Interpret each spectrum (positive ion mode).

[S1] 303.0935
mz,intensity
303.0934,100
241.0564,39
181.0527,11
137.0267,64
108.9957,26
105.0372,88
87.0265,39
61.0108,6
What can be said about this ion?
Formula candidates: C12H20N2O3PS+ (100% of fragment height). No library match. Elutes at 1.0 min.

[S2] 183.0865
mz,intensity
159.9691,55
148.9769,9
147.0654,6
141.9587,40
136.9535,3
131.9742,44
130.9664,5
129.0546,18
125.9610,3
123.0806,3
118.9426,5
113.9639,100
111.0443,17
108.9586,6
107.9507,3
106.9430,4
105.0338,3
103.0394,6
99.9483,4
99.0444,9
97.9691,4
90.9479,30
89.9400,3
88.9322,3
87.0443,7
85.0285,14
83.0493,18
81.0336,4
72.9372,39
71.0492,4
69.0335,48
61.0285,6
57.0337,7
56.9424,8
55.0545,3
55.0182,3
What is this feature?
The ion is C6H15O6+. Some main peaks are unassigned, so the spectrum may be mixed. Elutes at 0.8 min.

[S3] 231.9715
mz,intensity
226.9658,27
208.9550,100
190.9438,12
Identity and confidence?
Reads as inorganic or metal-containing ion. Elutes at 0.7 min.

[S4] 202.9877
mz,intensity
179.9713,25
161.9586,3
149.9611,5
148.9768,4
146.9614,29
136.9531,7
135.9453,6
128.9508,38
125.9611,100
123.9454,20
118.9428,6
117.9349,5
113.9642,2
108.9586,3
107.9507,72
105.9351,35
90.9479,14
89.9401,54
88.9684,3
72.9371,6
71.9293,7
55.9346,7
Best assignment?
Reads as inorganic or metal-containing ion. Elutes at 0.9 min.

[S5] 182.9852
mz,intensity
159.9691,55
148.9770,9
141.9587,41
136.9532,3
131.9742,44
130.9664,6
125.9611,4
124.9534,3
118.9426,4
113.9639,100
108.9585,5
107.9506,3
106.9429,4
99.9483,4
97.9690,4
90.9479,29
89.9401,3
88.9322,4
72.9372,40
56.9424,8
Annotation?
Reads as inorganic or metal-containing ion. Elutes at 0.5 min.

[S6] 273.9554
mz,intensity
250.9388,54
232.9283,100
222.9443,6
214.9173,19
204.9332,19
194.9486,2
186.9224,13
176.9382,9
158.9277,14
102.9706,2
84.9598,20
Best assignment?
Reads as inorganic or metal-containing ion. Elutes at 0.7 min.

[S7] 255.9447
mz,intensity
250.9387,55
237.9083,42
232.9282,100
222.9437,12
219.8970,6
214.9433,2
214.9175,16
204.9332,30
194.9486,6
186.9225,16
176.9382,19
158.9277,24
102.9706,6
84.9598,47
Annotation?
Reads as inorganic or metal-containing ion. Elutes at 0.7 min.

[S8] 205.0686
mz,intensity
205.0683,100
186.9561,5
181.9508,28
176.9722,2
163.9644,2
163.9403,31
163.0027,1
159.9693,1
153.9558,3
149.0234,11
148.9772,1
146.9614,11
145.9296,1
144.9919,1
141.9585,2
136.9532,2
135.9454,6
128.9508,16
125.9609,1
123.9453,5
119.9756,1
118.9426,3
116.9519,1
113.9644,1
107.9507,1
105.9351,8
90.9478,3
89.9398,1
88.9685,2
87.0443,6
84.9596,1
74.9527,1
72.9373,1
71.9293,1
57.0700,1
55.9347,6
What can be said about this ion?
The ion is C6H14NaO6+. This ion alone may not settle the call. Elutes at 0.8 min.

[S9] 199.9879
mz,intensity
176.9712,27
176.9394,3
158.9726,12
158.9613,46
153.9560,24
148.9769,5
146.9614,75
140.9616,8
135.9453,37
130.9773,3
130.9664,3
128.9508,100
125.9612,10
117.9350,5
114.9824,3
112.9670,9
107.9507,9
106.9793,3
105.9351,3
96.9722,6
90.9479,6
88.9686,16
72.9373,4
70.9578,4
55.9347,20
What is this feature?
Reads as inorganic or metal-containing ion. Elutes at 0.7 min.

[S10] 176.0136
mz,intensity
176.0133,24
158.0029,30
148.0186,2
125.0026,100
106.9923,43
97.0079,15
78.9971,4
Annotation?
Mass differences fit H2O to 158.0029. Formula candidates: C4H6N3O3S+ (68% of fragment height). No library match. Elutes at 0.7 min.

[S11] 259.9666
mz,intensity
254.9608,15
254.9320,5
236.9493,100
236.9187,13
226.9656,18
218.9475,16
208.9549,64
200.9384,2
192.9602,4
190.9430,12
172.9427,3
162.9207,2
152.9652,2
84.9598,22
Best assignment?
Reads as inorganic or metal-containing ion. Elutes at 0.7 min.

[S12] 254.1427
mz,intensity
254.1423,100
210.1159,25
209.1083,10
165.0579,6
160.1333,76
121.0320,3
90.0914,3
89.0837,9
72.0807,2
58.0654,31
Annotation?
Formula candidates: C10H24NO4S+ (95% of fragment height). If C10H24NO4S+: fragments: 210.1159 C8H20NO3S+, 165.0579 C6H13O3S+, 160.1333 C8H18NO2+, 58.0654 C3H8N+. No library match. Elutes at 0.9 min.

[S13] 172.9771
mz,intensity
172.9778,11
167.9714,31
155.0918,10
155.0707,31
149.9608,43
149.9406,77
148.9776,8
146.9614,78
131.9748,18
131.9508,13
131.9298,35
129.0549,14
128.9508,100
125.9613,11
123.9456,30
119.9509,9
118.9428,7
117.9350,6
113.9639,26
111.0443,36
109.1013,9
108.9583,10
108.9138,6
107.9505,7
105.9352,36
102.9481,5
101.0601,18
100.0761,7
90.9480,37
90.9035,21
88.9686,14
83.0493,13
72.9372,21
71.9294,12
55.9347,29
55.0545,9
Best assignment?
Reads as inorganic or metal-containing ion. Elutes at 1.0 min.

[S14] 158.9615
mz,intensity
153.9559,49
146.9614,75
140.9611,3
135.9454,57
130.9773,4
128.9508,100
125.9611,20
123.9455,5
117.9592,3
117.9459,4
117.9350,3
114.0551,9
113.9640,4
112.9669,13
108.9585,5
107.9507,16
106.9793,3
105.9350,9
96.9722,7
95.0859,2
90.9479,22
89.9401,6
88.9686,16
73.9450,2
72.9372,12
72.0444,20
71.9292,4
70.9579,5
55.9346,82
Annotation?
Reads as inorganic or metal-containing ion. Elutes at 0.4 min.

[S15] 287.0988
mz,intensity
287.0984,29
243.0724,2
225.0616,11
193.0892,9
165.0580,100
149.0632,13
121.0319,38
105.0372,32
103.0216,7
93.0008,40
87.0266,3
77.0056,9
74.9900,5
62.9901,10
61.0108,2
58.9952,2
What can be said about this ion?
Formula candidates: C10H23O5S2+ (98% of fragment height). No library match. Elutes at 0.9 min.

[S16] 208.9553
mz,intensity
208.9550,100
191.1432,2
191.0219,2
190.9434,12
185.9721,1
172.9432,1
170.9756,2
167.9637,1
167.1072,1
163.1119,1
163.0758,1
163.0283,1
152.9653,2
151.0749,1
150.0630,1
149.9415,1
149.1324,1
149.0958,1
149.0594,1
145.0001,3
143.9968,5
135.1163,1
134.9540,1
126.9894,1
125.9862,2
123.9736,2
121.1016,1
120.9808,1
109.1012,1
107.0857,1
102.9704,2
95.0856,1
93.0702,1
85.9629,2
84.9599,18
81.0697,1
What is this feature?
Reads as inorganic or metal-containing ion. This scan alone may not settle the call. Elutes at 0.7 min.

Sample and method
Species named by the depositors: Cyanobacteria
Mass spectrometer: Q Exactive
Study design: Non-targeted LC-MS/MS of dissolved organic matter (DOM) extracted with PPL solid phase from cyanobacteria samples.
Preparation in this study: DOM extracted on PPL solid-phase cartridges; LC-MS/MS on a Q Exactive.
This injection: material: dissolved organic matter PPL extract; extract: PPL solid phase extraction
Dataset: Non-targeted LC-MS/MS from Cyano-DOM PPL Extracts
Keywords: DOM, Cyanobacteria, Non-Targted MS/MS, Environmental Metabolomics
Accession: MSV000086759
